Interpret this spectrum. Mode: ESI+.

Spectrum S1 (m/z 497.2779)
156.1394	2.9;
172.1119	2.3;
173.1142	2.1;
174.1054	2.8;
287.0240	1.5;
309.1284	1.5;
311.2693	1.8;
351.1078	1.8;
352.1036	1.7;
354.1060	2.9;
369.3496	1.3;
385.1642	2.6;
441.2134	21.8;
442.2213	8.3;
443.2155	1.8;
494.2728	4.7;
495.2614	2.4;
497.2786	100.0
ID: Tentatively bis(2,4-ditert-butylphenyl) hydrogen phosphate, CC(C)(C)c1ccc(OP(=O)(O)Oc2ccc(C(C)(C)C)cc2C(C)(C)C)c(C(C)(C)C)c1 (C28H43O4P, [M+Na]+). Another ion of the same compound would help confirm this. Estimated probability 0.53. Elutes at 266 s.
Peaks:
- 497.2786: C28H43NaO4P+ precursor
- 441.2134: C24H35NaO4P+
- 309.1284: C16H22O4P+

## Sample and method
Organism listed for the study: Multiple
Instrument: micrOTOF-Q II
Preparation in this study: Ethyl acetate extracts of isolate cultures; LC-MS on micrOTOF-Q II.
Extract: ethyl acetate
Strain: isolate 205
Tags: Soil, Roots, Root Exudate, Phosphate
